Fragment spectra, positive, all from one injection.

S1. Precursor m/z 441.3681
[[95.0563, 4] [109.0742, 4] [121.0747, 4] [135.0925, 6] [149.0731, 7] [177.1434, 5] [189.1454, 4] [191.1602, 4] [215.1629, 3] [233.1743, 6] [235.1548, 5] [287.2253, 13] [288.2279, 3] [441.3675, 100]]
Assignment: No confident formula. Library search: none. Observed at 6.6 min.

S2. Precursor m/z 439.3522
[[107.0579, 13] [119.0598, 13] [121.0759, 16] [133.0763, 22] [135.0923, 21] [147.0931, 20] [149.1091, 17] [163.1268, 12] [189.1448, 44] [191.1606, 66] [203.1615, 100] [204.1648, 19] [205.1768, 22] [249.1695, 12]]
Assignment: Low-mass fragments fit 133.0763 C8H9N2+, 121.0759 C7H9N2+. No confident formula. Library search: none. Observed at 5.9 min.

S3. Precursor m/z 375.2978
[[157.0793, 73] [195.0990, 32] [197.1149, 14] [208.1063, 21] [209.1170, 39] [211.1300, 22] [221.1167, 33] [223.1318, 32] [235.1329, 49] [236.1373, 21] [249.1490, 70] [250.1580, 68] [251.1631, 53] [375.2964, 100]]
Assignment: No confident formula. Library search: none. Observed at 6.4 min.

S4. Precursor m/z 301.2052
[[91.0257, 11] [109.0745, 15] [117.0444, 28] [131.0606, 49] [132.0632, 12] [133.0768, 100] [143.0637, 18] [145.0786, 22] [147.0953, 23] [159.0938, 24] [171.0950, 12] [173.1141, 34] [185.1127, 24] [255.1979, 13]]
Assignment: No confident formula. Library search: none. Observed at 5.5 min.

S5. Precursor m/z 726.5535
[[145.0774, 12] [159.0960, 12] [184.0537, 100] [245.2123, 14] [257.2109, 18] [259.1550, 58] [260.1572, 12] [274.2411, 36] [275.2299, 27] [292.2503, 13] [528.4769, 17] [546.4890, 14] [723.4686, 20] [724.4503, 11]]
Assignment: Mass differences fit C6H12O6 to 546.4890. No confident formula. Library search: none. Observed at 6.5 min.

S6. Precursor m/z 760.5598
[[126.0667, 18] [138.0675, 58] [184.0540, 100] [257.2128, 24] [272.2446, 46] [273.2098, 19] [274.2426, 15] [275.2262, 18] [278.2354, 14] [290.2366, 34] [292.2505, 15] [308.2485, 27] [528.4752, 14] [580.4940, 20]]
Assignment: Mass differences fit C6H12O6 to 580.4940. Low-mass fragments fit 126.0667 C5H8N3O+. No confident formula. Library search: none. Observed at 6.4 min.

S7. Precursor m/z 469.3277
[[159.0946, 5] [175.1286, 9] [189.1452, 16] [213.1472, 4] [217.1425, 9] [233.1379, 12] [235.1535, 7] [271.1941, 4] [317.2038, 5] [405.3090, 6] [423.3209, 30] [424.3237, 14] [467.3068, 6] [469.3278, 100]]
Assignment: Mass differences fit CH2O2 to 423.3209. No confident formula. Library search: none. Observed at 5.4 min.

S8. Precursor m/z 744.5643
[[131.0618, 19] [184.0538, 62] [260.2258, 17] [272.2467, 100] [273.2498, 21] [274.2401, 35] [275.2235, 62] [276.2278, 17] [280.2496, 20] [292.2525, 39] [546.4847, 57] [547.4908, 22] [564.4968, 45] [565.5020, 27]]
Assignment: Ion formula probably C41H78NO10+. Observed at 6.4 min.

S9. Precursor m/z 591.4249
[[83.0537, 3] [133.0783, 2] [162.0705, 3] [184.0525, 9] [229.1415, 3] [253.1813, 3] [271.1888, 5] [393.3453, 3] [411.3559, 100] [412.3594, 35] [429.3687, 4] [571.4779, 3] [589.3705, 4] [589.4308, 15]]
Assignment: Ion formula probably C35H59O7+. This scan alone may not settle the call. Some main peaks are unassigned, so the spectrum may be mixed. Observed at 6.1 min.

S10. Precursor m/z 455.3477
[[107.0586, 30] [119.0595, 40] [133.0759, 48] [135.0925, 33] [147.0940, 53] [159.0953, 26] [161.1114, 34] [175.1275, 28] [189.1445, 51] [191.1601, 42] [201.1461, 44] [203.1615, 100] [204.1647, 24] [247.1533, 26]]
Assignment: Low-mass fragments fit 133.0759 C8H9N2+. No confident formula. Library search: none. Observed at 5.8 min.

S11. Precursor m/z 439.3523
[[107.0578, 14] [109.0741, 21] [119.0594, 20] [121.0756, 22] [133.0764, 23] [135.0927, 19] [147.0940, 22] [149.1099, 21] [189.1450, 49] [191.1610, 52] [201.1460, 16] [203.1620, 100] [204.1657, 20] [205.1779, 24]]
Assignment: Low-mass fragments fit 133.0764 C8H9N2+, 121.0756 C7H9N2+. No confident formula. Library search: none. Observed at 5.9 min.

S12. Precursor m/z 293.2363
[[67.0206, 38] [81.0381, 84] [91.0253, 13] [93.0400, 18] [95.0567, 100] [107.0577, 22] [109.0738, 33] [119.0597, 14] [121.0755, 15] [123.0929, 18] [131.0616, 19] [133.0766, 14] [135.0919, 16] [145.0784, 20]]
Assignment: No confident formula. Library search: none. Observed at 5.7 min.

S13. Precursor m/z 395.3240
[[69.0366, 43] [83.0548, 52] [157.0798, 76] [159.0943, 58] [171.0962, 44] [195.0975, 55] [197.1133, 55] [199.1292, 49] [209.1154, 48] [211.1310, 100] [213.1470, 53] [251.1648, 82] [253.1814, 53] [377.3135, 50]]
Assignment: Mass differences fit H2O to 377.3135. No confident formula. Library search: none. Observed at 6.6 min.

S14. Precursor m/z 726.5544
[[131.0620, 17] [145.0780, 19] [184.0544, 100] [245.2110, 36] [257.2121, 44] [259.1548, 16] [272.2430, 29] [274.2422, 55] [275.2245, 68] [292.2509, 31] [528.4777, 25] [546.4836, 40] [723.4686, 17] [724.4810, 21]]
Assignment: No confident formula. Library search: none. Observed at 6.4 min.

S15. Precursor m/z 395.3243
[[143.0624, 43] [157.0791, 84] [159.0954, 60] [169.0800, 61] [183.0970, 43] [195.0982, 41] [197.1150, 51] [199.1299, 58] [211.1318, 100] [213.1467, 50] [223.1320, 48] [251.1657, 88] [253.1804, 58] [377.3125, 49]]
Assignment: Mass differences fit H2O to 377.3125. No confident formula. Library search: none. Observed at 6.5 min.

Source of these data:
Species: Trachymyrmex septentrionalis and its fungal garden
MS platform: impact HD
Run details: extract: dichloromethane:methanol 2:1; material: fungus garden; latitude and longitude as deposited: 34.59 N, 78.45 W
Project: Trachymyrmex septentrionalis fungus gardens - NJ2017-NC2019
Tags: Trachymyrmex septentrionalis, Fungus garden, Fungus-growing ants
